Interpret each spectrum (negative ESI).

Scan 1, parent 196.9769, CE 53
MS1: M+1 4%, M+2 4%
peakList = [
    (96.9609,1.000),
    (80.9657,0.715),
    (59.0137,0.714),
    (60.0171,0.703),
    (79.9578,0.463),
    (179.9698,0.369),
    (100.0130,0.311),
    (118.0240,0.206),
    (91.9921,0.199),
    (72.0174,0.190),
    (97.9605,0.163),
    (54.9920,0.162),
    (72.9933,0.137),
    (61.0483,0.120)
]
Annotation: Small ions: 72.9933 C2HO3-, 59.0137 C2H3O2-. No confident formula. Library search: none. Retention 3.3 min.

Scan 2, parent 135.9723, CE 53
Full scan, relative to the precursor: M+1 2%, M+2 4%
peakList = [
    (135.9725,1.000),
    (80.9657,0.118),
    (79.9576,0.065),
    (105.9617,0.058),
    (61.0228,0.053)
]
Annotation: Likely inorganic or metal-containing ion. A better scan would help confirm this. Retention 3.0 min.

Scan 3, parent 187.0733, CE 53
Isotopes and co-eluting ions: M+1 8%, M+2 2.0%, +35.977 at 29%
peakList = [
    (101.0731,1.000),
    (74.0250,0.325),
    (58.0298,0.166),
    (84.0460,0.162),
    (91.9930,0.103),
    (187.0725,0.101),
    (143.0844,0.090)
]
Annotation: Neutral losses: C3H2O3 to 101.0731, C5H7NO3 to 58.0298. Small ions: 84.0460 C4H6NO-, 74.0250 C2H4NO2-, 58.0298 C2H4NO-. Possible markers: 74.0250 (glycinate). No confident formula. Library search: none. Retention 2.7 min.

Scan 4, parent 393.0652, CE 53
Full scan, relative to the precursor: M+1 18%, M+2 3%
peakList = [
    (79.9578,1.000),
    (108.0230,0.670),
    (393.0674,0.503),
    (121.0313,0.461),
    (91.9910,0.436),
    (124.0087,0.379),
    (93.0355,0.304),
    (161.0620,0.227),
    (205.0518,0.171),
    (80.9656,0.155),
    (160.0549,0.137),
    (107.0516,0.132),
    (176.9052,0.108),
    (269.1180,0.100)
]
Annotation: Likely formula C18H18O8S ([M-H]-, ion C18H17O8S-). Retention 2.7 min.
Peak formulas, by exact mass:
80.9656 HO3S-
93.0355 C6H5O-
205.0518 C11H9O4-
269.1180 C17H17O3-
393.0674 C18H17O8S- precursor
Candidates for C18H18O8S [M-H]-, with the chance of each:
O=C1OCC(Cc2cccc(O)c2)C1Cc1cc(O)ccc1OS(=O)(=O)O (in silico): 0.09
O=C1OCC(Cc2cc(O)ccc2OS(=O)(=O)O)C1Cc1cccc(O)c1 (in silico): 0.03
something else: 0.88

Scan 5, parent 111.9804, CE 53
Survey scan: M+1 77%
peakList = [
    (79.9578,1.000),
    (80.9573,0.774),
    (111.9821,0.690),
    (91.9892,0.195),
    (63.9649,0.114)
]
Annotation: Likely inorganic or metal-containing ion. Retention 3.1 min.

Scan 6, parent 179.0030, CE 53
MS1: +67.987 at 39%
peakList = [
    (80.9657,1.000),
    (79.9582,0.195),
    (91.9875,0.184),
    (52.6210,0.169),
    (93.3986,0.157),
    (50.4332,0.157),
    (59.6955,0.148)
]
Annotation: Likely inorganic or metal-containing ion. Retention 2.8 min.

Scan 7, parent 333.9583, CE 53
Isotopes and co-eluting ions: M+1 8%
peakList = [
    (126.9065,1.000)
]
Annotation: Likely inorganic or metal-containing ion. Retention 3.1 min.

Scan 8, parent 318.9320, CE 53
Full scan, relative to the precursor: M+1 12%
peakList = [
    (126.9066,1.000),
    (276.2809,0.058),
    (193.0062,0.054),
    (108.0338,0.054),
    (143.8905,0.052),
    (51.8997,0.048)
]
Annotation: Likely inorganic or metal-containing ion. Retention 3.2 min.

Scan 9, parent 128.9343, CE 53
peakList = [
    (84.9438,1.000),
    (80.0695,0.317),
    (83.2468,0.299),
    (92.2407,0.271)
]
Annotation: Likely inorganic or metal-containing ion. A better scan would help confirm this. The spectrum may be mixed. Retention 3.1 min.

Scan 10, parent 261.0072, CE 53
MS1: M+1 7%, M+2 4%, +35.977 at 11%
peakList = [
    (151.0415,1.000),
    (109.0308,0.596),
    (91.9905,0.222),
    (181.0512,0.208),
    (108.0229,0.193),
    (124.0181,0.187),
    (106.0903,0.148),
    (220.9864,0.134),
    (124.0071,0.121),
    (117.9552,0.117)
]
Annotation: Best ion formula, uncertain: C9H9O7S-. Another ion of the same compound would help confirm this. Retention 2.8 min.

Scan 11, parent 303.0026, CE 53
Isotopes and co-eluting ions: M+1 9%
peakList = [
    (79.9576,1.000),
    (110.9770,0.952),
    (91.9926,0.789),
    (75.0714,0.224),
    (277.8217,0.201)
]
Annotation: Likely inorganic or metal-containing ion. Retention 3.2 min.

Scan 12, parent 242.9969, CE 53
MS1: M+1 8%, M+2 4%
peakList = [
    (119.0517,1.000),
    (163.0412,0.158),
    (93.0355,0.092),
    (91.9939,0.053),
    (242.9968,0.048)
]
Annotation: Likely formula C9H8O6S ([M-H]-, ion C9H7O6S-). Retention 2.7 min.

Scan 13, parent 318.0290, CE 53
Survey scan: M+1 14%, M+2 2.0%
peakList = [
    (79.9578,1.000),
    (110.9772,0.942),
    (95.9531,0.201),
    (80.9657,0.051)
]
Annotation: Likely inorganic or metal-containing ion. Retention 3.0 min.

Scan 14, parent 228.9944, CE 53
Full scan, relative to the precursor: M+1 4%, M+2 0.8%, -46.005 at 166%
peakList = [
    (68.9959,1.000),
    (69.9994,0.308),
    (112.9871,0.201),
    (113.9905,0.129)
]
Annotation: The ion is C4H3F6O4-. A better scan would help confirm this. Retention 3.1 min.
Peak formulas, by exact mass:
68.9959 CF3-

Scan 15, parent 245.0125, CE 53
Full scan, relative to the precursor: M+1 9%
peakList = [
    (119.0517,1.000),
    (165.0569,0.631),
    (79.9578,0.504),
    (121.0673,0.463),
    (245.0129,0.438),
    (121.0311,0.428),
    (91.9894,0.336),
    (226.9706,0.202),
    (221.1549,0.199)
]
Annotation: The ion is C9H9O6S-. Retention 2.9 min.

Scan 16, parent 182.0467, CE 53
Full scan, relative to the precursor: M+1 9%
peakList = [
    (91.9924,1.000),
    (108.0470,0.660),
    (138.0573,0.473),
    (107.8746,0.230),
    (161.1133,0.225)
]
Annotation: Neutral losses: CO2 to 138.0573, C2H2O3 to 108.0470. No confident formula. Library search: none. Retention 3.1 min.

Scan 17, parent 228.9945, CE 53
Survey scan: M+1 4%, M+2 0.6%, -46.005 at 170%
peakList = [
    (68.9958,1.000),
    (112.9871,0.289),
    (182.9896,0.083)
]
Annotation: Best ion formula, uncertain: C4H3F6O4-. Retention 2.8 min.
Peak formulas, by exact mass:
68.9958 CF3-
182.9896 C3HF6O2- (loss of CH2O2)

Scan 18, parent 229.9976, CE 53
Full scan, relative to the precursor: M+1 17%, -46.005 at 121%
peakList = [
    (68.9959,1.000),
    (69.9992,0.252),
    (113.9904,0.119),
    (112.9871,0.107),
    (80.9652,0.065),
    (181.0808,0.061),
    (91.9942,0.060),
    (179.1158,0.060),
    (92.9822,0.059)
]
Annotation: The ion is C4H3F6O4-. What was isolated is the M+1 isotope of that ion. Retention 2.7 min.

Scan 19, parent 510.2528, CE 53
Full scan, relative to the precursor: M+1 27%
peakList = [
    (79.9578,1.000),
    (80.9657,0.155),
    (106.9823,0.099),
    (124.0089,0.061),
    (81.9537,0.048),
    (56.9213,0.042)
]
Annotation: Best ion formula, uncertain: C26H40NO7S-. Retention 2.7 min.
Peak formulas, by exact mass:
80.9657 HO3S-

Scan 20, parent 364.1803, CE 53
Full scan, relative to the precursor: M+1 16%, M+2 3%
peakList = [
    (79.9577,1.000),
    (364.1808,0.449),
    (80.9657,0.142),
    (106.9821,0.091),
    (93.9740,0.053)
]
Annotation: Best ion formula, uncertain: C16H30NO6S-. Retention 2.7 min.
Peak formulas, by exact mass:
80.9657 HO3S-
364.1808 C16H30NO6S- precursor
Candidates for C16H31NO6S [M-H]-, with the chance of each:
O=C(O)CCCCCCCCCCCCC(=O)NCCS(=O)(=O)O (in silico): 0.10
something else: 0.90

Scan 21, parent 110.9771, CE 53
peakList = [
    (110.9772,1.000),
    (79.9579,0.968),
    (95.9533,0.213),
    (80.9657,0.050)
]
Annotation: Likely inorganic or metal-containing ion. Retention 2.9 min.

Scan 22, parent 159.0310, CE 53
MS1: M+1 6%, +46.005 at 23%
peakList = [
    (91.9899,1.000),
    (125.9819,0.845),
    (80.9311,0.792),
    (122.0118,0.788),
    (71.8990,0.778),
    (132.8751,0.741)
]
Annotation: Likely inorganic or metal-containing ion. Retention 3.0 min.

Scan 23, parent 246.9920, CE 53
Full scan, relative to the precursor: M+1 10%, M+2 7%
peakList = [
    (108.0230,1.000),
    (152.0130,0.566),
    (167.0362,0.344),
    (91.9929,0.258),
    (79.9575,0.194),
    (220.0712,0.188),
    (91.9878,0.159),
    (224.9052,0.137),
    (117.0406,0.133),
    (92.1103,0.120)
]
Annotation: Likely formula C8H8O7S ([M-H]-, ion C8H7O7S-). Retention 3.3 min.

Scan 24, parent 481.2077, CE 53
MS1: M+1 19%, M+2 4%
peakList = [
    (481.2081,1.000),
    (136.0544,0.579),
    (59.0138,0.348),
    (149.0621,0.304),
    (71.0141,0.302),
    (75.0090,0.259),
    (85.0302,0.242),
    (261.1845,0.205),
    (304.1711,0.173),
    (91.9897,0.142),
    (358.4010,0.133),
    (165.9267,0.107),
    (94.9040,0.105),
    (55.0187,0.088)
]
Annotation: Likely formula C24H34O10 ([M-H]-, ion C24H33O10-). Retention 2.8 min.

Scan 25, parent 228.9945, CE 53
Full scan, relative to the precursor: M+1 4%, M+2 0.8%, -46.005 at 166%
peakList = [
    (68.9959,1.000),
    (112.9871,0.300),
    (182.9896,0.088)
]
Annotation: Best ion formula, uncertain: C4H3F6O4-. Retention 3.1 min.
Peak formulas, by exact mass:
68.9959 CF3-
182.9896 C3HF6O2- (loss of CH2O2)

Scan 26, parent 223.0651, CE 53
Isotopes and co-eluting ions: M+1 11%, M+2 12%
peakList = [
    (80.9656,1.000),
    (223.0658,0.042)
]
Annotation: Likely formula C8H16O5S ([M-H]-, ion C8H15O5S-). A better scan would help confirm this. Retention 3.3 min.
Peak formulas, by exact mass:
80.9656 HO3S-
223.0658 C8H15O5S- precursor

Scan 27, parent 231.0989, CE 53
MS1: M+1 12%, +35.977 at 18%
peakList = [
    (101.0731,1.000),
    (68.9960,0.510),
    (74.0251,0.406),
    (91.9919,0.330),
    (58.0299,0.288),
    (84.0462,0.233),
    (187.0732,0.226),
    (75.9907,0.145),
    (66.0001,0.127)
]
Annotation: Likely formula C9H16N2O5 ([M-H]-, ion C9H15N2O5-). Likely class: Carboxylic acids and derivatives. Retention 3.0 min.
Peak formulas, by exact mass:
58.0299 C2H4NO-
74.0251 C2H4NO2-
84.0462 C4H6NO-
101.0731 C4H9N2O-
187.0732 C7H11N2O4- (loss of C2H4O)
Candidates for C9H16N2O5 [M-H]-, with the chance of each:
2-[[(2S)-2-acetamidopropanoyl]amino]-3-hydroxybutanoic acid, CC(=O)NC(C)C(=O)NC(C(=O)O)C(C)O (in silico): 0.20
something else: 0.80

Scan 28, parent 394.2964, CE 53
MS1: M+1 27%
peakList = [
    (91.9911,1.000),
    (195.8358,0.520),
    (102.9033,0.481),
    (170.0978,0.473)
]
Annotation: Best ion formula, uncertain: C23H40NO4-. Retention 3.2 min.
Peak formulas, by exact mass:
170.0978 C12H12N-

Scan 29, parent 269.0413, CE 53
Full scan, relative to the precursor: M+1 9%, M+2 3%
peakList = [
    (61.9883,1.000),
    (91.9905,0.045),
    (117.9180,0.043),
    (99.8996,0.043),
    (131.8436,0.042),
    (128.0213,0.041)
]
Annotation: The ion is C10H9N2O7-. A better scan would help confirm this. Retention 3.0 min.

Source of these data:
MS platform: Thermo Q Exactive Orbitrap
Sample metadata: run type: pooled QC; sample source: Quality Control; treatment group: Quality Control; material: Duodenum; chromatography: HILIC; Merck SeQuant ZIC-HILIC (150 x 2.1 mm, 5 µm)
Project: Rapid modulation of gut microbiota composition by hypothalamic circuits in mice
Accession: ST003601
